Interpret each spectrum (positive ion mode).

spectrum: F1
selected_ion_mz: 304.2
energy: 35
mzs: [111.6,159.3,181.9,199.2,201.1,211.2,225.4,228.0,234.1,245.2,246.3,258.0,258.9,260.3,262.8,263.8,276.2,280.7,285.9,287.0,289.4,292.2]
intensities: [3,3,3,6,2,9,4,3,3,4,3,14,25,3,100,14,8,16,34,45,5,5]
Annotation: Ion formula probably C16H34NO4+. The call may need more than this one scan. tR 546 s.

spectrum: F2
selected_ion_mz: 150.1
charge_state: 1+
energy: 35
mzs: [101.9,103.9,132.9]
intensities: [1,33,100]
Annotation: Ion formula probably C5H12NO2S+. The call may need more than this one scan. tR 902 s.

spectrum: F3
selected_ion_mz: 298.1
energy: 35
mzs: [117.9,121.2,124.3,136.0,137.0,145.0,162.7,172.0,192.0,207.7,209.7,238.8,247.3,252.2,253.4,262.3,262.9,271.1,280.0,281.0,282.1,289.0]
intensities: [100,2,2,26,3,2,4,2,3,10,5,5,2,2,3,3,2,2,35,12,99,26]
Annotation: Ion formula probably C11H24NO8+. The call may need more than this one scan. tR 982 s.

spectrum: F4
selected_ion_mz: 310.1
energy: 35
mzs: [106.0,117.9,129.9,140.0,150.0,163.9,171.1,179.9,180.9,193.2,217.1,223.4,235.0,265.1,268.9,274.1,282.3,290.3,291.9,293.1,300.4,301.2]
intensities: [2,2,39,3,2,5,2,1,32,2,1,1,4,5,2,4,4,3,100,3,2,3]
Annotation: Ion formula probably C11H20NO9+. The call may need more than this one scan. tR 1089 s.

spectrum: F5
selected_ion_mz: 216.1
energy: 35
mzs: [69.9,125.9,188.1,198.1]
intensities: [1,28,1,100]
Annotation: Ion formula probably C10H18NO4+. The call may need more than this one scan. tR 1090 s.

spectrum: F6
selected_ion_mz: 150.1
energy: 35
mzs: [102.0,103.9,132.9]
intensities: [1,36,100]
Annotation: Ion formula probably C5H12NO2S+. The call may need more than this one scan. tR 1215 s.

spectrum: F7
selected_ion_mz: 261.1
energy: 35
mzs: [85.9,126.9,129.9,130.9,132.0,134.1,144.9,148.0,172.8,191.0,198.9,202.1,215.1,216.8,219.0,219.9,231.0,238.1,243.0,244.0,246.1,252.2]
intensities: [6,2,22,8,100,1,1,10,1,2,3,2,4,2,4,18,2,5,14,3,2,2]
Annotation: Ion formula probably C11H21N2O5+. The call may need more than this one scan. tR 1297 s.

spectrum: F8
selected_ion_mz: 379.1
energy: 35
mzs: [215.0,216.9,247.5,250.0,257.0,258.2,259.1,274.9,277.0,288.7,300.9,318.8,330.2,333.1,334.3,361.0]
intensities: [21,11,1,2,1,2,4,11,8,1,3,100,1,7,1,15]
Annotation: Ion formula probably C16H20NaO9+. The call may need more than this one scan. tR 1536 s.

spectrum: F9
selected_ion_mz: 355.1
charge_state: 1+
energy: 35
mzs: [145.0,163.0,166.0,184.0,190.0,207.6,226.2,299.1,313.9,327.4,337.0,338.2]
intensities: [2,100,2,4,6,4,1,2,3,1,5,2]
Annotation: Tentatively Chlorogenic Acid, O=C(C=Cc1ccc(O)c(O)c1)OC1CC(O)(C(=O)O)CC(O)C1O or a related isomer (C16H18O9, [M+H]+). The call may need more than this one scan. Confidence 0.52. tR 1706 s.
Possible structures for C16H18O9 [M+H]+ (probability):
- Chlorogenic Acid, O=C(C=Cc1ccc(O)c(O)c1)OC1CC(O)(C(=O)O)CC(O)C1O, p=33%
- Cryptochlorogenic acid, O=C(C=Cc1ccc(O)c(O)c1)OC1C(O)CC(O)(C(=O)O)CC1O, p=8%
- 1-Caffeoylquinic acid, O=C(C=Cc1ccc(O)c(O)c1)OC1(C(=O)O)CC(O)C(O)C(O)C1, p=6%
- something else, p=53%

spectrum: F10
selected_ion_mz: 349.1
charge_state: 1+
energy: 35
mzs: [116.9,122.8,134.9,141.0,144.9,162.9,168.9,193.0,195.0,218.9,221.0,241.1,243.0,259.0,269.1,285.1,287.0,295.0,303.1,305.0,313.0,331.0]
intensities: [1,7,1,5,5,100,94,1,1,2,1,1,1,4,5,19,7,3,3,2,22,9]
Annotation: Ion formula probably C10H14N4O8P+. The call may need more than this one scan. tR 2064 s.

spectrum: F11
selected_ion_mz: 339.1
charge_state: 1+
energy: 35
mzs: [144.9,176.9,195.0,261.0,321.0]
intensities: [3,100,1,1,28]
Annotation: Ion formula probably C16H19O8+. The call may need more than this one scan. tR 2292 s.

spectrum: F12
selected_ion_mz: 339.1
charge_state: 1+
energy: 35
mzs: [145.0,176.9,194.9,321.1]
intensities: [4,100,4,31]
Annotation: Ion formula probably C16H19O8+. The call may need more than this one scan. tR 2317 s.

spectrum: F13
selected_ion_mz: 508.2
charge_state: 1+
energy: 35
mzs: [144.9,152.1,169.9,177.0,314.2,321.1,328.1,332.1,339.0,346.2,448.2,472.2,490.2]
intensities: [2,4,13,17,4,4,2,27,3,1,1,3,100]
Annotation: Ion formula probably C24H30NO11+. The call may need more than this one scan. tR 2321 s.

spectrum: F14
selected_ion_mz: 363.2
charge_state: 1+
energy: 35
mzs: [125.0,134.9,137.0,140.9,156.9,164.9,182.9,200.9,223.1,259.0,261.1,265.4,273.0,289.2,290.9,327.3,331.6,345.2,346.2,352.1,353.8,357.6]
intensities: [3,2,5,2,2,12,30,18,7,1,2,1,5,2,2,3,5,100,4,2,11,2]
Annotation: Ion formula probably C16H27O9+. The call may need more than this one scan. tR 2332 s.

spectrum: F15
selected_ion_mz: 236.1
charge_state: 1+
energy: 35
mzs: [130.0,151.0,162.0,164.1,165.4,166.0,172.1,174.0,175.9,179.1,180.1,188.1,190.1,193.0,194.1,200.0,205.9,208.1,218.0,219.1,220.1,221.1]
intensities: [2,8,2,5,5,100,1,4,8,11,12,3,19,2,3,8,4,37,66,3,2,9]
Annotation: Ion formula probably C12H14NO4+. The call may need more than this one scan. tR 2360 s.

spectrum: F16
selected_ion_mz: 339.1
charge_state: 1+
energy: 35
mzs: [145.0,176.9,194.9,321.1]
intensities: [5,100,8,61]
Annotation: Ion formula probably C16H19O8+. The call may need more than this one scan. tR 2395 s.

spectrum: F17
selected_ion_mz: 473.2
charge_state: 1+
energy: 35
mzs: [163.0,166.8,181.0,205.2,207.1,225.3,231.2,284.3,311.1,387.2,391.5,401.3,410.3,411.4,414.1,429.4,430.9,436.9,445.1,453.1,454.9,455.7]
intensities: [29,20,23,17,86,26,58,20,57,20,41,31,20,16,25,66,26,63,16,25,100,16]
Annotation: Ion formula probably C22H33O11+. The call may need more than this one scan. tR 2587 s.

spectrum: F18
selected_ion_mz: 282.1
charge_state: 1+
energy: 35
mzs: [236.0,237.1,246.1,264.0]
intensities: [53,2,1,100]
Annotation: Ion formula probably C13H16NO6+. The call may need more than this one scan. tR 2646 s.

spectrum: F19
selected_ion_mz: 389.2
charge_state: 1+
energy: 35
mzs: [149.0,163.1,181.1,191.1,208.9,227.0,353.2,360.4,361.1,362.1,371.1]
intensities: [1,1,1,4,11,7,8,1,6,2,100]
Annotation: Ion formula probably C17H26N4NaO5+. The call may need more than this one scan. tR 2687 s.

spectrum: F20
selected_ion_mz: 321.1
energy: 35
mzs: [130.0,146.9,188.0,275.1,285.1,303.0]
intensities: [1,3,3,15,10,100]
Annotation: Ion formula probably C15H17N2O6+. The call may need more than this one scan. tR 2743 s.

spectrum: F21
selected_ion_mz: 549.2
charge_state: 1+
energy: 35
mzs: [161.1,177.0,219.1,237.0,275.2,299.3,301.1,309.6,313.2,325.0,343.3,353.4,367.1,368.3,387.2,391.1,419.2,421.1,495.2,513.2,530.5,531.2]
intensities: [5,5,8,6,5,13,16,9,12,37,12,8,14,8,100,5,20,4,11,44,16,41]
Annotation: Ion formula probably C26H29O13+. The call may need more than this one scan. tR 2797 s.

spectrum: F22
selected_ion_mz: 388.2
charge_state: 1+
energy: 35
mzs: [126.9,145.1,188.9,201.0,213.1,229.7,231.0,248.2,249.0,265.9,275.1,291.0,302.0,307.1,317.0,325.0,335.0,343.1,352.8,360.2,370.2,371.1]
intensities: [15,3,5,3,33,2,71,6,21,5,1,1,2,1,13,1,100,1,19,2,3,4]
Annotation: Ion formula probably C17H26NO9+. The call may need more than this one scan. tR 2855 s.

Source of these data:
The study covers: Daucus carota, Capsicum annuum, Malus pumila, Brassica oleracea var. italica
MS platform: LTQ-FT (Thermo Fisher Scientific)
Run details: tissue: root; isolate: KDRI2022_SE62_KP004; organism: Daucus carota
Study: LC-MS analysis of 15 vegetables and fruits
